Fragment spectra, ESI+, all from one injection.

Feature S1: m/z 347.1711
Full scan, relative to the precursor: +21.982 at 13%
mass=84.081;height=63 (C5H10N+)
mass=86.097;height=70 (C5H12N+)
mass=91.978;height=30
mass=125.035;height=39 (C5H5N2O2+)
mass=138.095;height=28
mass=139.086;height=34 (C7H11N2O+)
mass=143.118;height=41 (C7H15N2O+)
mass=146.060;height=94 (C9H8NO+)
mass=158.061;height=54
mass=167.082;height=100 (C8H11N2O2+ (loss of C9H12N2O2))
mass=184.108;height=40 (C8H14N3O2+ (loss of C9H9NO2))
mass=312.134;height=42 (C17H18N3O3+ (loss of H2O + NH3))
Best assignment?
Ion formula probably C17H23N4O4+. Retention time: 7.1 min. CE 50.

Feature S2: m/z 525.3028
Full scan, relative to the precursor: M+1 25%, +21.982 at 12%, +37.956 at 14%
mass=70.065;height=100 (C4H8N+)
mass=72.081;height=6 (C4H10N+)
mass=84.081;height=2
mass=127.087;height=43 (C6H11N2O+)
mass=155.081;height=26 (C7H11N2O2+)
mass=169.134;height=4 (C9H17N2O+)
mass=182.943;height=2
mass=215.139;height=13 (C10H19N2O3+)
mass=226.156;height=3
mass=236.140;height=3
mass=254.150;height=3
mass=272.161;height=6 (C12H22N3O4+)
mass=318.303;height=2
mass=394.827;height=2
Which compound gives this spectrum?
Ion formula probably C24H41N6O7+. Retention time: 5.3 min. CE 50.

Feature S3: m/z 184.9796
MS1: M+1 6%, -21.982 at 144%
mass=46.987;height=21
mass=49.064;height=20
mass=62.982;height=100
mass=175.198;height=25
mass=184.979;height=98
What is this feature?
Likely inorganic or metal-containing ion. Retention time: 8.3 min. CE 50.

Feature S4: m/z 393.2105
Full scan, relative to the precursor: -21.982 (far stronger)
mass=94.015;height=7
mass=98.022;height=7 (C2H5NNaO2+)
mass=103.042;height=7
mass=120.081;height=7 (C8H10N+)
mass=158.104;height=8
mass=195.074;height=48 (C7H12N2NaO3+ (loss of C10H18N2O2))
mass=294.143;height=100 (C12H21N3NaO4+ (loss of C5H9NO))
mass=393.211;height=48 (precursor)
What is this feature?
Ion formula probably C17H30N4NaO5+. Retention time: 5.2 min. CE 50.

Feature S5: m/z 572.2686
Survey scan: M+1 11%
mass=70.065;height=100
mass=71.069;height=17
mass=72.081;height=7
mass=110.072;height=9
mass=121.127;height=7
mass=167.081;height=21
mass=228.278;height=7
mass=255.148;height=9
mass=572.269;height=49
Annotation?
Fragments with one fitting formula: 167.081 C8H11N2O2+, 110.072 C5H8N3+, 72.081 C4H10N+, 70.065 C4H8N+. Possible markers: 70.065 (proline immonium). Tentative formulas, best first: C21H43N5O11P+, score 0.26. Retention time: 7.7 min. CE 50.

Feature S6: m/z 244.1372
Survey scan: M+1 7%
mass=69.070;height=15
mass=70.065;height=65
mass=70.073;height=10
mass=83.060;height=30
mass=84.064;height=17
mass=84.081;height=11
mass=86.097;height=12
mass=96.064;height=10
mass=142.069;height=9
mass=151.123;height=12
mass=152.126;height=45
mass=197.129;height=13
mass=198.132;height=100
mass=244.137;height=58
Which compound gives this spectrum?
Ion formula probably C11H19N2O4+. What was isolated is the M+1 isotope of that ion. Retention time: 8.0 min. CE 50.

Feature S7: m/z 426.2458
mass=56.049;height=14 (C3H6N+)
mass=70.065;height=100 (C4H8N+)
mass=127.087;height=21 (C6H11N2O+)
mass=153.103;height=12 (C8H13N2O+)
mass=255.146;height=16
mass=255.176;height=8
mass=426.247;height=42 (precursor)
Best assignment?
Ion formula probably C18H32N7O5+. Retention time: 9.0 min. CE 50.
Chance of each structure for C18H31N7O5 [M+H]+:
- NCC(=O)N1CCCC1C(=O)NC(CCCN=C(N)N)C(=O)N1CCCC1C(=O)O: 7%
- N=C(N)NCCCC(NC(=O)C1CCCN1C(=O)C1CCCN1C(=O)CN)C(=O)O (in silico): 6%
- none of these: 87%

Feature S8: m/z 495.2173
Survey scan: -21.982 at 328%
mass=70.065;height=49 (C4H8N+)
mass=84.081;height=29 (C5H10N+)
mass=106.053;height=26 (C6H6N2+•)
mass=191.236;height=30
mass=207.829;height=29
mass=266.114;height=28 (C12H16N3O4+)
mass=286.974;height=31
mass=424.180;height=91 (C16H27N5NaO7+ (loss of C3H5NO))
mass=495.219;height=100 (precursor)
Annotation?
C19H32N6NaO8+; most likely C19H32N6O8 as [M+Na]+. No structure assigned. Class: Polypeptides. This ion alone may not settle the call. Retention time: 9.2 min. CE 50.

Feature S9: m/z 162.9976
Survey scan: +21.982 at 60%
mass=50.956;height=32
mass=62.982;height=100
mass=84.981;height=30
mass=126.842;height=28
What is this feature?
Likely inorganic or metal-containing ion. Retention time: 8.3 min. CE 50.

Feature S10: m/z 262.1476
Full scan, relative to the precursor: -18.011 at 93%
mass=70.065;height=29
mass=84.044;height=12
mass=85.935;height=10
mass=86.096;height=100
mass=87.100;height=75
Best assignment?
[M+H]+ of C11H20N2O5; probably Leu-Glu, CC(C)CC(N)C(=O)NC(CCC(=O)O)C(=O)O or a near isomer. Class: Carboxylic acids and derivatives. What was isolated is the M+1 isotope of that ion. Retention time: 8.0 min. CE 50.

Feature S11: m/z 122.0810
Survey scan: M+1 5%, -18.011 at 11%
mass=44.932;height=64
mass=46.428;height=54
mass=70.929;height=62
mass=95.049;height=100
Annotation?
Ion formula probably C4H12NO3+. Much of the strong signal is not assigned to this ion. Retention time: 8.7 min. CE 50.

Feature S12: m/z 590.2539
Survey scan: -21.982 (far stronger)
mass=70.065;height=42 (C4H8N+)
mass=72.081;height=28 (C4H10N+)
mass=122.954;height=14
mass=125.068;height=14
mass=319.137;height=21
mass=462.198;height=22 (C21H28N5O7+ (loss of C3H9N2NaO2))
mass=581.303;height=14
mass=590.253;height=100 (precursor)
Best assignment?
C24H37N7NaO9+; most likely C24H37N7O9 as [M+Na]+. No structure assigned. This scan alone may not settle the call. Retention time: 10.3 min. CE 50.

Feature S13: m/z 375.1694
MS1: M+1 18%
mass=53.975;height=8
mass=56.049;height=8 (C3H6N+)
mass=70.065;height=10 (C4H8N+)
mass=72.081;height=11 (C4H10N+)
mass=84.081;height=34 (C5H10N+)
mass=93.932;height=7
mass=139.086;height=100 (C7H11N2O+)
mass=167.082;height=43 (C8H11N2O2+)
mass=170.887;height=7
mass=209.092;height=51 (C10H13N2O3+ (loss of C5H14N2O2S))
mass=226.120;height=23 (C12H18O4+•)
mass=318.998;height=8
What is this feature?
C15H27N4O5S+; most likely C15H26N4O5S as [M+H]+. No structure assigned. Retention time: 9.6 min. CE 50.

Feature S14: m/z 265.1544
mass=55.054;height=2
mass=70.065;height=100 (C4H8N+ (loss of C10H13NO3))
mass=71.068;height=42
mass=72.066;height=2
mass=72.072;height=5
mass=72.081;height=13 (C4H10N+ (loss of C10H11NO3))
mass=103.054;height=2
mass=120.081;height=17 (C8H10N+ (loss of C6H11NO3))
Identity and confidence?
Ion formula probably C14H21N2O3+. The spectrum may be mixed. Retention time: 5.0 min. CE 50.

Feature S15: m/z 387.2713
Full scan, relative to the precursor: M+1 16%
mass=55.054;height=7 (C4H7+)
mass=60.056;height=16
mass=70.065;height=46 (C4H8N+)
mass=72.081;height=69 (C4H10N+)
mass=86.096;height=100 (C5H12N+)
mass=112.087;height=7 (C5H10N3+)
mass=116.071;height=16 (C5H10NO2+)
mass=156.113;height=8 (C7H14N3O+)
mass=158.092;height=11 (C6H12N3O2+)
mass=175.119;height=55 (C6H15N4O2+)
mass=185.165;height=26 (C10H21N2O+)
mass=213.160;height=7 (C11H21N2O2+ (loss of C6H14N4O2))
mass=271.176;height=11 (C12H23N4O3+ (loss of C5H12N2O))
mass=387.271;height=40 (precursor)
Annotation?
Tentatively VIR, CCC(C)C(NC(=O)C(N)C(C)C)C(=O)NC(CCCN=C(N)N)C(=O)O or a related isomer (C17H34N6O4, [M+H]+). Retention time: 9.7 min. CE 50.
Chance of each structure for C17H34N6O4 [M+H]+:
- VIR, CCC(C)C(NC(=O)C(N)C(C)C)C(=O)NC(CCCN=C(N)N)C(=O)O: 18%
- valylleucylarginine, CC(C)CC(NC(=O)C(N)C(C)C)C(=O)NC(CCCN=C(N)N)C(=O)O: 10%
- none of these: 72%

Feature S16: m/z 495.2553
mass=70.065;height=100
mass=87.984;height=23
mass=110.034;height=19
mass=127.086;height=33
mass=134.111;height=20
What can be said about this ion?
Fragments with one fitting formula: 127.086 C6H11N2O+, 110.034 C4H4N3O+, 70.065 C4H8N+. Possible markers: 70.065 (proline immonium). Retention time: 8.0 min. CE 50.

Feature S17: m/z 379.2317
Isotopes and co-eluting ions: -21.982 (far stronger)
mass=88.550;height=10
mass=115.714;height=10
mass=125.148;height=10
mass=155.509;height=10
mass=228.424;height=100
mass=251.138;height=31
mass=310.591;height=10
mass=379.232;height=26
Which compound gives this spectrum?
Ion formula probably C17H32N4NaO4+. This ion alone may not settle the call. Much of the strong signal is not assigned to this ion. Retention time: 10.2 min. CE 50.

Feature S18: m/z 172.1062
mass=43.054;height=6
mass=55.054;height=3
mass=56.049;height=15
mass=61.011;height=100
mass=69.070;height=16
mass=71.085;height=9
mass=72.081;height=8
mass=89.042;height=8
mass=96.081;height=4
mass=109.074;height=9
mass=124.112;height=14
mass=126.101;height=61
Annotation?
Losses from the precursor: CH2O2 to 126.101. Fragments with one fitting formula: 72.081 C4H10N+, 71.085 C5H11+, 69.070 C5H9+, 56.049 C3H6N+, 43.054 C3H7+. Retention time: 5.3 min. CE 50.

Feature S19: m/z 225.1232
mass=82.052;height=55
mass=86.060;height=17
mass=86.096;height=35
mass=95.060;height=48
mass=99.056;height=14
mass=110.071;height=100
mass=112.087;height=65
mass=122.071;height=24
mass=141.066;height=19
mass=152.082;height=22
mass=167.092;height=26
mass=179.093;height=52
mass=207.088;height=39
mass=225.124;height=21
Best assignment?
Ion formula C11H17N2O3+; adduct and structure open. This scan alone may not settle the call. The spectrum may be mixed. Retention time: 7.7 min. CE 50.

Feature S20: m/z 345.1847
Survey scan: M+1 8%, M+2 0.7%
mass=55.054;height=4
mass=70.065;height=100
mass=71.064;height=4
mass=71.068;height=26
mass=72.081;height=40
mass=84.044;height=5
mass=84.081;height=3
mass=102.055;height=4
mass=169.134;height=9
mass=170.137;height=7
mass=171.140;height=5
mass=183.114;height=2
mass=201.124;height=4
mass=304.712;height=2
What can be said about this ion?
Tentatively Pro-Val-Glu, CC(C)C(NC(=O)C1CCCN1)C(=O)NC(CCC(=O)O)C(=O)O or a related isomer (C15H25N3O6, [M+H]+). What was isolated is the M+1 isotope of that ion. Retention time: 8.8 min. CE 50.

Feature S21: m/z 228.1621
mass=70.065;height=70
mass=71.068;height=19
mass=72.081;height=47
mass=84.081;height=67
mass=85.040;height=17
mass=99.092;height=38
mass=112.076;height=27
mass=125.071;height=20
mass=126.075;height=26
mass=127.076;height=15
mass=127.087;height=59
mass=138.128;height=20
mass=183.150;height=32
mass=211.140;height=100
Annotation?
Unassigned. The spectrum may be mixed. Retention time: 5.6 min. CE 50.

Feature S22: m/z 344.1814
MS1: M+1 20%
mass=70.065;height=100 (C4H8N+)
mass=72.081;height=4 (C4H10N+)
mass=84.044;height=4
mass=86.096;height=1
mass=102.055;height=1
mass=118.087;height=2
mass=183.113;height=3
mass=199.108;height=9 (C9H15N2O3+ (loss of C6H11NO3))
mass=227.102;height=3
mass=229.119;height=4
Best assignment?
Tentatively Pro-Glu-Val, CC(C)C(NC(=O)C(CCC(=O)O)NC(=O)C1CCCN1)C(=O)O or a related isomer (C15H25N3O6, [M+H]+). Retention time: 9.1 min. CE 50.
Chance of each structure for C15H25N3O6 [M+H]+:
- Pro-Glu-Val, CC(C)C(NC(=O)C(CCC(=O)O)NC(=O)C1CCCN1)C(=O)O: 45%
- none of these: 55%

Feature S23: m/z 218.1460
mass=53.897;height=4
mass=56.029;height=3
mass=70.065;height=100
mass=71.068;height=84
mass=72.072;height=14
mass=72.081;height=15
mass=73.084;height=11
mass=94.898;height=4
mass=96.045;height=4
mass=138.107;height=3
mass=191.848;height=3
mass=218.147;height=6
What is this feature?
No confident match or formula. The spectrum may be mixed. Retention time: 5.9 min. CE 50.

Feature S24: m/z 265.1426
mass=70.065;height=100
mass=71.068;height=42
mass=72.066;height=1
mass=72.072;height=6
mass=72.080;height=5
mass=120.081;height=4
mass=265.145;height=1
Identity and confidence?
Fragments with one fitting formula: 72.080 C4H10N+, 70.065 C4H8N+. Possible markers: 70.065 (proline immonium). Retention time: 4.8 min. CE 50.

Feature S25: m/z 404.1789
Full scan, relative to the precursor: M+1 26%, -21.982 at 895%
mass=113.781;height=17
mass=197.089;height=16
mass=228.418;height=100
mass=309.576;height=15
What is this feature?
Ion formula C18H27N3NaO6+; adduct and structure open. This scan alone may not settle the call. Much of the strong signal is not assigned to this ion. Retention time: 7.5 min. CE 50.

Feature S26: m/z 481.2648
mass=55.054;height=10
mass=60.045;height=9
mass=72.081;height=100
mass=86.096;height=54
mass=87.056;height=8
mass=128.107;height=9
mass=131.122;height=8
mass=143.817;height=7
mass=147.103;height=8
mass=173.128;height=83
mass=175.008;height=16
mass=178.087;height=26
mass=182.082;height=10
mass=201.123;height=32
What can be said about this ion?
Fragments with one fitting formula: 173.128 C8H17N2O2+, 128.107 C7H14NO+, 86.096 C5H12N+, 72.081 C4H10N+, 60.045 C2H6NO+, 55.054 C4H7+. Possible markers: 86.096 (leucine or isoleucine immonium). The spectrum may be mixed. Retention time: 4.8 min. CE 50.

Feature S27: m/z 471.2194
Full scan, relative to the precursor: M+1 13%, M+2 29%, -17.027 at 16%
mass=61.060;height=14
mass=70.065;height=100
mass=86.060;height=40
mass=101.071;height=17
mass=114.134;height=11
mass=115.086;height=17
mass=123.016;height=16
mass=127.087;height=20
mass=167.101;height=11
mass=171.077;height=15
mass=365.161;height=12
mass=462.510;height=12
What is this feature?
Fragments with one fitting formula: 127.087 C6H11N2O+, 115.086 C5H11N2O+, 101.071 C4H9N2O+, 86.060 C4H8NO+, 70.065 C4H8N+. Possible markers: 70.065 (proline immonium). Tentative formulas, best first: C19H31N6O8+, score 0.08. Retention time: 10.1 min. CE 50.

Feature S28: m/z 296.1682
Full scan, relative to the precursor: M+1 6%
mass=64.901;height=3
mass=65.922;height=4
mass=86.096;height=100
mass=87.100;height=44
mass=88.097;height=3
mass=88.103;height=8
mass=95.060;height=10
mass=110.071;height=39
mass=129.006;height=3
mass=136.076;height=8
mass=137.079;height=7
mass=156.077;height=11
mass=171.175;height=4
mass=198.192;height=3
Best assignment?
Tentatively H-Tyr-Ile-OH, CCC(C)C(NC(=O)C(N)Cc1ccc(O)cc1)C(=O)O or a related isomer (C15H22N2O4, [M+H]+). What was isolated is the M+1 isotope of that ion. Retention time: 5.7 min. CE 50.

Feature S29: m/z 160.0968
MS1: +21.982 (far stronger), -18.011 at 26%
mass=41.729;height=17
mass=47.459;height=21
mass=53.356;height=17
mass=70.065;height=66 (C4H8N+ (loss of C3H6O3))
mass=79.054;height=22 (C6H7+ (loss of CH7NO3))
mass=160.097;height=100 (precursor)
Best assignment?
C7H14NO3+; most likely C7H13NO3 as [M+H]+. No structure assigned. This scan alone may not settle the call. Retention time: 8.0 min. CE 50.

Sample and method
Sample origin: Escherichia coli
Instrument: Thermo Orbitrap Exploris 240
Dose: 4x MIC
Strain: clinical isolate
Material: culture supernatant
Time: 4 h
Project: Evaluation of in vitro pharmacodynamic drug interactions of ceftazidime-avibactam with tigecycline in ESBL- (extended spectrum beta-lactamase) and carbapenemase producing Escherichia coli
